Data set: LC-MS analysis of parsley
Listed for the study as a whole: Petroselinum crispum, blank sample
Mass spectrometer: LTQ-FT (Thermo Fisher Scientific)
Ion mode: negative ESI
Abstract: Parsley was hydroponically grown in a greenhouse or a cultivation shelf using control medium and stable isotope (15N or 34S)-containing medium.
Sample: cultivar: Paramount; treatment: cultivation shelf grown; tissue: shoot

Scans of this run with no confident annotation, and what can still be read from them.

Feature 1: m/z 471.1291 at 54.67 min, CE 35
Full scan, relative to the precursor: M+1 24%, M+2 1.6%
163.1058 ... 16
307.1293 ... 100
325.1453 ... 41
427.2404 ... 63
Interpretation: Ion formula C24H23O10-; adduct and structure open. A better scan would help confirm this. Much of the strong signal is not assigned to this ion.

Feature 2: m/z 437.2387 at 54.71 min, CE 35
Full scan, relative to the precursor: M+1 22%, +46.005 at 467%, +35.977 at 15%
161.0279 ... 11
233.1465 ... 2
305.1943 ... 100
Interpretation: Best ion formula, uncertain: C20H37O10-. A better scan would help confirm this.

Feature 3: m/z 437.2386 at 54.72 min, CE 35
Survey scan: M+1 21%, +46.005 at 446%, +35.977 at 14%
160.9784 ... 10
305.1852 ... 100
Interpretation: Best ion formula, uncertain: C20H37O10-. A better scan would help confirm this. Much of the strong signal is not assigned to this ion.

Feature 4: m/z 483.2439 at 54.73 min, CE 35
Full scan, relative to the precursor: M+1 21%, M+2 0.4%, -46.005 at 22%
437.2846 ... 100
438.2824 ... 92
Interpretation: Best ion formula, uncertain: C21H39O12-. This ion alone may not settle the call. Much of the strong signal is not assigned to this ion.

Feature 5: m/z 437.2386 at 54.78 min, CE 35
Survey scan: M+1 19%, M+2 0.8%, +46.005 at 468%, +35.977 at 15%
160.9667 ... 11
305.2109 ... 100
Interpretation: Best ion formula, uncertain: C20H37O10-. A better scan would help confirm this. Estimated probability 0.88.
Peaks:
- 305.2109: C19H29O3- (CH8O7 lost)

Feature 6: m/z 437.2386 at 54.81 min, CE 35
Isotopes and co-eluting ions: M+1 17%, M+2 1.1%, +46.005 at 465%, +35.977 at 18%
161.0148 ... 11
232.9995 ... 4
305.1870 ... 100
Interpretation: Best ion formula, uncertain: C20H37O10-. A better scan would help confirm this. Much of the strong signal is not assigned to this ion.

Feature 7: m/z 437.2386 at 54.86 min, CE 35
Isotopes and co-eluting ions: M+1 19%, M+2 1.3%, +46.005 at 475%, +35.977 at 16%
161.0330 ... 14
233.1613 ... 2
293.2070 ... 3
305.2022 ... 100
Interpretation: Best ion formula, uncertain: C20H37O10-. A better scan would help confirm this. Much of the strong signal is not assigned to this ion.

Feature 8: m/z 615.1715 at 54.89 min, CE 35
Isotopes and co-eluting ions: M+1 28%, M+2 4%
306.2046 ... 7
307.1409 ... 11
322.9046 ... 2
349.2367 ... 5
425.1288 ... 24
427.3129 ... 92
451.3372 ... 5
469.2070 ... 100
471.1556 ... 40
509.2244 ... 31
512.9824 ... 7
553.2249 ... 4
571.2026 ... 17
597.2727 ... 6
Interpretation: Ion formula C30H31O14-; adduct and structure open. A better scan would help confirm this. Much of the strong signal is not assigned to this ion.

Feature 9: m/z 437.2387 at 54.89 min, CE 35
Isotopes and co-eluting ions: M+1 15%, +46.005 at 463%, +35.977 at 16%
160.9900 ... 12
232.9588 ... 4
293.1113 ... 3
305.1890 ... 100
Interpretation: Best ion formula, uncertain: C20H37O10-. A better scan would help confirm this. Much of the strong signal is not assigned to this ion.

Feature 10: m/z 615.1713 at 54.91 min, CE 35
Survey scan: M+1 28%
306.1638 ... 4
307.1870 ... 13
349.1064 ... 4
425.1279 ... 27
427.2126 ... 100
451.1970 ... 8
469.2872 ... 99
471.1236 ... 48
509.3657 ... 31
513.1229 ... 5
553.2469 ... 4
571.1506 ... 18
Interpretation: Ion formula C30H31O14-; adduct and structure open. A better scan would help confirm this. Much of the strong signal is not assigned to this ion.

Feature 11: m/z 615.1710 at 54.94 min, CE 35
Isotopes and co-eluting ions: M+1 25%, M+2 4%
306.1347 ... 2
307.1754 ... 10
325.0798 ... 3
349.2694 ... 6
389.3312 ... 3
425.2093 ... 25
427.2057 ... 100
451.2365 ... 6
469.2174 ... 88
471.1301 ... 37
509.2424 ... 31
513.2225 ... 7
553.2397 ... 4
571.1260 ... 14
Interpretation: Ion formula C30H31O14-; adduct and structure open. A better scan would help confirm this. Much of the strong signal is not assigned to this ion.

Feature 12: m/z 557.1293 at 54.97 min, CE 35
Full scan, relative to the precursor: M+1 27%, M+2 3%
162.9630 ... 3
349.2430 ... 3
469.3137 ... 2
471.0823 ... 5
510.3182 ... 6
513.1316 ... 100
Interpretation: Best ion formula, uncertain: C27H25O13-. A better scan would help confirm this.

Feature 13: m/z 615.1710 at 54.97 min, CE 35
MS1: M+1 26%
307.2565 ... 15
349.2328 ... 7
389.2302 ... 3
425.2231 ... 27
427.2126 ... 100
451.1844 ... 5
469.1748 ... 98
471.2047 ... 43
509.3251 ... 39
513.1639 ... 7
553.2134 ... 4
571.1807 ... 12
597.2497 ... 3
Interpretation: Ion formula C30H31O14-; adduct and structure open. A better scan would help confirm this.

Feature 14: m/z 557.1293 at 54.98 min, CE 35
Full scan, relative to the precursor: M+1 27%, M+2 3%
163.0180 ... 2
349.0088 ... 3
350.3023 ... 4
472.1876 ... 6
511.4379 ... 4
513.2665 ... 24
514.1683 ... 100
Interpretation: Best ion formula, uncertain: C27H25O13-. A better scan would help confirm this. Much of the strong signal is not assigned to this ion.

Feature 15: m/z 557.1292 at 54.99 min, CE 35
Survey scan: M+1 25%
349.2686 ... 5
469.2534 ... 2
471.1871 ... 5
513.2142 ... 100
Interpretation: Best ion formula, uncertain: C27H25O13-. A better scan would help confirm this. Much of the strong signal is not assigned to this ion.

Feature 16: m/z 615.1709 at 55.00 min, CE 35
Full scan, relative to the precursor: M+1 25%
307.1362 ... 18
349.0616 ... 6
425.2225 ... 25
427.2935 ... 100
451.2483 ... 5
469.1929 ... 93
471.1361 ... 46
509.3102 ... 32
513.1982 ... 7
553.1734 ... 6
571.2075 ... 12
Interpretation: Ion formula C30H31O14-; adduct and structure open. A better scan would help confirm this. Much of the strong signal is not assigned to this ion.

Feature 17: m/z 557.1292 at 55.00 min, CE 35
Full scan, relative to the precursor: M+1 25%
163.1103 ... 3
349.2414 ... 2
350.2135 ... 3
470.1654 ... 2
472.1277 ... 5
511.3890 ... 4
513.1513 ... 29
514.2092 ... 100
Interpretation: Best ion formula, uncertain: C27H25O13-. A better scan would help confirm this. Much of the strong signal is not assigned to this ion.

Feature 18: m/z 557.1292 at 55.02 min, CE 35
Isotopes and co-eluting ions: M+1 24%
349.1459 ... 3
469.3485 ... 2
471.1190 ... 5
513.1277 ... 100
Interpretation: Best ion formula, uncertain: C27H25O13-. A better scan would help confirm this. Much of the strong signal is not assigned to this ion.

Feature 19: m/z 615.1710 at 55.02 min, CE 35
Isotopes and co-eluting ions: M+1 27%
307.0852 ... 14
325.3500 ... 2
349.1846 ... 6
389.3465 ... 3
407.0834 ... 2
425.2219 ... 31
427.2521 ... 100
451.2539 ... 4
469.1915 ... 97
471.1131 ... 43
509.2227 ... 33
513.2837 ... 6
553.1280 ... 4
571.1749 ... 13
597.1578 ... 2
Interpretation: Ion formula C30H31O14-; adduct and structure open. A better scan would help confirm this. Much of the strong signal is not assigned to this ion.

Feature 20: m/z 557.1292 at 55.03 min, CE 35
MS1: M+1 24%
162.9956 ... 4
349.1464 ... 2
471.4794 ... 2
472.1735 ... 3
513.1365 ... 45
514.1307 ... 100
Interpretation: Best ion formula, uncertain: C27H25O13-. A better scan would help confirm this. Much of the strong signal is not assigned to this ion.

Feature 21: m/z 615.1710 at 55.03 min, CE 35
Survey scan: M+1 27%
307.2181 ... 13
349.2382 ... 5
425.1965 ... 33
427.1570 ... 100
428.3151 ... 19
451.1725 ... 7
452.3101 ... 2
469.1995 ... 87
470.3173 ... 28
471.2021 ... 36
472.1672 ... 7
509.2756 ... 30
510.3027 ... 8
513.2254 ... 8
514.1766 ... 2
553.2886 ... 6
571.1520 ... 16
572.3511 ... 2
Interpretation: Ion formula C30H31O14-; adduct and structure open. A better scan would help confirm this. Much of the strong signal is not assigned to this ion.

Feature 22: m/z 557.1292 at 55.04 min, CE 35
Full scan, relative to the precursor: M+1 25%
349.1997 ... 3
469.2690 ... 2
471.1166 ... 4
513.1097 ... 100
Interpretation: Best ion formula, uncertain: C27H25O13-. A better scan would help confirm this. Much of the strong signal is not assigned to this ion.

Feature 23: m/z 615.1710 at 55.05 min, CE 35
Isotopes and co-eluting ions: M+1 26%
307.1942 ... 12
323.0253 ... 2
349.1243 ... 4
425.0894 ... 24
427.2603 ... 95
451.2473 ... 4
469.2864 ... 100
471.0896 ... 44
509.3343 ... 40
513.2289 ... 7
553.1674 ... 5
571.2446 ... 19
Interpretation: Ion formula C30H31O14-; adduct and structure open. A better scan would help confirm this. Much of the strong signal is not assigned to this ion.

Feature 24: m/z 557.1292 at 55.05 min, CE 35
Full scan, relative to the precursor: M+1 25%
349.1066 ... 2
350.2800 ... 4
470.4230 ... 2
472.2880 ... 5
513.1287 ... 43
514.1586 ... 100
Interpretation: Best ion formula, uncertain: C27H25O13-. A better scan would help confirm this. Much of the strong signal is not assigned to this ion.

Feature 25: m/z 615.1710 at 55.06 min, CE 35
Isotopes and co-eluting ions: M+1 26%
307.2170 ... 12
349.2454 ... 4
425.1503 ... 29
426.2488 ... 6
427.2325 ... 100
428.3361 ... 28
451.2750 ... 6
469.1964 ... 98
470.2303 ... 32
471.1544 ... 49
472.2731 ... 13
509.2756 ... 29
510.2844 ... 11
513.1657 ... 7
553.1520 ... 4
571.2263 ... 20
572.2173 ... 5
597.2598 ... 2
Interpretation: Ion formula C30H31O14-; adduct and structure open. A better scan would help confirm this. Much of the strong signal is not assigned to this ion.
